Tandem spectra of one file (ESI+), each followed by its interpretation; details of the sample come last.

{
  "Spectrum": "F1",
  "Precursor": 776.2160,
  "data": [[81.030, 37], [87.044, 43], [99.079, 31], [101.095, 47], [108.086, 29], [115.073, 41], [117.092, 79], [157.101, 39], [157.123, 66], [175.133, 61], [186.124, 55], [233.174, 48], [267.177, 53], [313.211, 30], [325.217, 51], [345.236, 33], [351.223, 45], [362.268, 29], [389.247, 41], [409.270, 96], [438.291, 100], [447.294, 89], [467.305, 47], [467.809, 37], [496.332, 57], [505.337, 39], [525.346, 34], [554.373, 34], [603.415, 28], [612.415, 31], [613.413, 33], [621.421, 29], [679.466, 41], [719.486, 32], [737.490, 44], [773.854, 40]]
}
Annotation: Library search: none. No confident formula. Small ions: 157.101 C12H13+, 117.092 C6H13O2+, 87.044 C4H7O2+. Retention 9.8 min.

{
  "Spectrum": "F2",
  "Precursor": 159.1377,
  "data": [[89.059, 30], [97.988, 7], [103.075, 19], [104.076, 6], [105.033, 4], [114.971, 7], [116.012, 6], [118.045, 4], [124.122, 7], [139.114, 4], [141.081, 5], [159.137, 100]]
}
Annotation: Tentatively Perlargonic acid, CCCCCCCCC(=O)O (C9H18O2, [M+H]+). Retention 5.0 min.

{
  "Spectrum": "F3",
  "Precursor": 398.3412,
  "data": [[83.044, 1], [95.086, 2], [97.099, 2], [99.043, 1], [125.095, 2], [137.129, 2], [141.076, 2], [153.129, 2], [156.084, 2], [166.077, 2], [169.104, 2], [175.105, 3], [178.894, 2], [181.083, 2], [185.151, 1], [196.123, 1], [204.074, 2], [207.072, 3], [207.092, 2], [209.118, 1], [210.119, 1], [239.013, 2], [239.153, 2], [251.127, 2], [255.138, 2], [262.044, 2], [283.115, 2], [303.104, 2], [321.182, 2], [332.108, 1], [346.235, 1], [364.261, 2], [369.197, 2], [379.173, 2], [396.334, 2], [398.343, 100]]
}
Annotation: Ion formula probably C27H44NO+. Another ion of the same compound would help confirm this. Retention 4.3 min.

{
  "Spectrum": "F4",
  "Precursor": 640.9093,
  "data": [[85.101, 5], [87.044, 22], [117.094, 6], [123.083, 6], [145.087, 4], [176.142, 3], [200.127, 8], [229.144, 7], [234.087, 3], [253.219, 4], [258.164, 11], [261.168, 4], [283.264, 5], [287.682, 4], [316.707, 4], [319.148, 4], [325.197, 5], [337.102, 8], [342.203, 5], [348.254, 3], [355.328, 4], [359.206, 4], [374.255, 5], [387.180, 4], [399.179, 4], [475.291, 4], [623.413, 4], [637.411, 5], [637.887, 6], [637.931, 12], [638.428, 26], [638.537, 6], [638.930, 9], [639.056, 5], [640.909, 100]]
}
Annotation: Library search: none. No confident formula. Small ions: 87.044 C4H7O2+, 85.101 C6H13+. Retention 8.2 min.

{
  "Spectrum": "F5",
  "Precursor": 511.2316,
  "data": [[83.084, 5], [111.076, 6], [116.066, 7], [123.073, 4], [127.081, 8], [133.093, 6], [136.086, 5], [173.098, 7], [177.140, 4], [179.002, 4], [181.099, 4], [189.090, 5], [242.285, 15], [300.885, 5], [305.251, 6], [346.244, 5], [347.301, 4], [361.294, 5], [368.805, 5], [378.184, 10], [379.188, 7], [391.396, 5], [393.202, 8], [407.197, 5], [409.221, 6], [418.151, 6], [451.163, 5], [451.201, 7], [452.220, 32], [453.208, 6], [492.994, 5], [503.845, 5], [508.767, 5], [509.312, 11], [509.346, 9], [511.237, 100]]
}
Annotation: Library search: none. No confident formula. Mass differences fit C5H8O4 to 379.188. Retention 5.9 min.

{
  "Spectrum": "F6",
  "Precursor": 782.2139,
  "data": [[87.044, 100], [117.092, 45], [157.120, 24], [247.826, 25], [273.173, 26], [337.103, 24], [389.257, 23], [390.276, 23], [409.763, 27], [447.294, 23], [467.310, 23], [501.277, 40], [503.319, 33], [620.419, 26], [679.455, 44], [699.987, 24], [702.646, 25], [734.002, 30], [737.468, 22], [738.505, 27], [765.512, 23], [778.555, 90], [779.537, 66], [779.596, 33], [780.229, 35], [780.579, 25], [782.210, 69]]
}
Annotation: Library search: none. No confident formula. Small ions: 117.092 C6H13O2+, 87.044 C4H7O2+. Retention 9.6 min.

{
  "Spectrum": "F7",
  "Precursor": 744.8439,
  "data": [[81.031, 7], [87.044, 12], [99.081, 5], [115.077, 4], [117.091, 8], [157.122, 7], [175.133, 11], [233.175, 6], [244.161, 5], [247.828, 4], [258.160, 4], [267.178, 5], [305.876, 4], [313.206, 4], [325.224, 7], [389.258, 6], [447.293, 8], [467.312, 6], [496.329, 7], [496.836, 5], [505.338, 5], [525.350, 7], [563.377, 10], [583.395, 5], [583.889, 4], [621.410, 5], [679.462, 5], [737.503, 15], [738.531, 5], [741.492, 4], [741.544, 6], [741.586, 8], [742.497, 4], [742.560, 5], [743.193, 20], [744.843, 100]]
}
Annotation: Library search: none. No confident formula. Small ions: 117.091 C6H13O2+, 99.081 C6H11O+, 87.044 C4H7O2+. Retention 8.7 min.

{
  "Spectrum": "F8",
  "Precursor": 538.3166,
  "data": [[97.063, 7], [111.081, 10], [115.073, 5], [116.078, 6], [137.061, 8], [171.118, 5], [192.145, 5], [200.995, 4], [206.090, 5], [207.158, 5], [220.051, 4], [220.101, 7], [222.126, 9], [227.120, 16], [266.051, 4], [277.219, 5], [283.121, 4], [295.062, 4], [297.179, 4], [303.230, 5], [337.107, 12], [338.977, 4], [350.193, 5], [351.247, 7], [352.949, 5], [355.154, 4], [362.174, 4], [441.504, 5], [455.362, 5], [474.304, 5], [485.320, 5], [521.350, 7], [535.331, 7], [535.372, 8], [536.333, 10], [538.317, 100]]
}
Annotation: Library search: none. No confident formula. Small ions: 111.081 C7H11O+. Retention 4.8 min.

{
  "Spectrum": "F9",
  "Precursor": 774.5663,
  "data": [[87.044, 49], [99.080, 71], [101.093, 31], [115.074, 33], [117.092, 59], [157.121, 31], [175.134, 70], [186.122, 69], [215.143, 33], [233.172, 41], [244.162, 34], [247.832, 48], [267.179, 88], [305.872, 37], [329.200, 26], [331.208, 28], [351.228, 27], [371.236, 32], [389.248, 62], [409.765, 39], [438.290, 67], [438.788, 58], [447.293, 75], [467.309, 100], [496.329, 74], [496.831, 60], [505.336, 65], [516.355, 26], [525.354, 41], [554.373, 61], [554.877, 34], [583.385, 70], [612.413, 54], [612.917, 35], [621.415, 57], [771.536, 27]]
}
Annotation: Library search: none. No confident formula. Small ions: 99.080 C6H11O+, 87.044 C4H7O2+. Retention 10.0 min.

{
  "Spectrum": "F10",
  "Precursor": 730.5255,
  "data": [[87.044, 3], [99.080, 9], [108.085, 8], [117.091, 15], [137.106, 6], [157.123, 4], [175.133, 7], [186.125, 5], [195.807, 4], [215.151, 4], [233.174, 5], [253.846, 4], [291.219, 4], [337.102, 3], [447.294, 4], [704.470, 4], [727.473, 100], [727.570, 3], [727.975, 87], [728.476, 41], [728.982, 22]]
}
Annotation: Ion formula probably C36H76NO13+. Much of the strong signal is not assigned to this ion. Retention 8.6 min.

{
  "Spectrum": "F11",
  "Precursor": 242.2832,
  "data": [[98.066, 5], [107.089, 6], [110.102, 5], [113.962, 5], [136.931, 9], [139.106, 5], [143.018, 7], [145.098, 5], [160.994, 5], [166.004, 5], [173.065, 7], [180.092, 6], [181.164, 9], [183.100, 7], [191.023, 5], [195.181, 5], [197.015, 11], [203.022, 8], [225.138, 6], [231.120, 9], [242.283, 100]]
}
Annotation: Ion formula probably C16H36N+. A better scan would help confirm this. Retention 5.0 min.

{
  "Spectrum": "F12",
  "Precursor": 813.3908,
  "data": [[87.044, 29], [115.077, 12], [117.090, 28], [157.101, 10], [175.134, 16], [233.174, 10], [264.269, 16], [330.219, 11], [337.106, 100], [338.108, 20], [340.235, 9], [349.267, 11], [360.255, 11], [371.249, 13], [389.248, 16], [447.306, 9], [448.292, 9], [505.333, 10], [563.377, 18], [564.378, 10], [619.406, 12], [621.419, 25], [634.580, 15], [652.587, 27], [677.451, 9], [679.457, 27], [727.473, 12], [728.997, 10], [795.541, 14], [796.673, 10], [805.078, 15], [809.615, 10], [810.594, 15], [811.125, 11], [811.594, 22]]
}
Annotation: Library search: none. No confident formula. Small ions: 157.101 C12H13+, 87.044 C4H7O2+. Retention 8.9 min.

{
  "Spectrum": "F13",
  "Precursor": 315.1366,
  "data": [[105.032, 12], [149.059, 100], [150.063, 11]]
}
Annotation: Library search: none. Tentative formulas, best first: C14H23N2O4S+ 0.18. Retention 12.2 min.

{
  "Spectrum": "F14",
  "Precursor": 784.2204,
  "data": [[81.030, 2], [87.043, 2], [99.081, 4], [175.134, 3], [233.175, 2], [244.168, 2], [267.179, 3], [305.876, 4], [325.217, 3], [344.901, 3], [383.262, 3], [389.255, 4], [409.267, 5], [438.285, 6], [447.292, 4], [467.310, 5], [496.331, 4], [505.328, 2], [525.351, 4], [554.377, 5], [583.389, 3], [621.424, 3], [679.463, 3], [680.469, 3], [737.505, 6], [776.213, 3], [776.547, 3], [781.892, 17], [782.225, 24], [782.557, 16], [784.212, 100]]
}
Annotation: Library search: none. No confident formula. Small ions: 99.081 C6H11O+, 87.043 C4H7O2+. Retention 10.0 min.

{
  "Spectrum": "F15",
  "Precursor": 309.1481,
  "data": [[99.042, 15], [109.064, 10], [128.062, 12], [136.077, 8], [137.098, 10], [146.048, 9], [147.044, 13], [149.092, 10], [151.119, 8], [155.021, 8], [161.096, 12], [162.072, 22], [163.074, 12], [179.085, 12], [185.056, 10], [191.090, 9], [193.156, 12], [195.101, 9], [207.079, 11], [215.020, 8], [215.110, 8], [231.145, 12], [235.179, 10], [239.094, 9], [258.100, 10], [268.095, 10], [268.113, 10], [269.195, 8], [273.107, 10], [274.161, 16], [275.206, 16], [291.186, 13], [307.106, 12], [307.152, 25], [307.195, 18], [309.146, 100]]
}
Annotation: Ion formula probably C20H21O3+. Retention 3.8 min.

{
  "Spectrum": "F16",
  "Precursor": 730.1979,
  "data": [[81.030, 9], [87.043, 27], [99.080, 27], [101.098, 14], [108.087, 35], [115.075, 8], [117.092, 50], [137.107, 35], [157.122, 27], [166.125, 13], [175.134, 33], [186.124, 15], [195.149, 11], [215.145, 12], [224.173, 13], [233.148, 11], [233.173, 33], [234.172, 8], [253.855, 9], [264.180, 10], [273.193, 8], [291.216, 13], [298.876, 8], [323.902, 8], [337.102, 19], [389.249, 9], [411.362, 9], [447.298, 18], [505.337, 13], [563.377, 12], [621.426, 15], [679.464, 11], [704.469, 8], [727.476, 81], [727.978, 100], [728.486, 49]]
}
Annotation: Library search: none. No confident formula. Small ions: 137.107 C8H13N2+, 117.092 C6H13O2+, 87.043 C4H7O2+. Retention 8.7 min.

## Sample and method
Species: Homo sapiens
Mass spectrometer: maXis
Material: feces
Title: Danone fermentation study
Tags: fecal, fermentation, fermented foods
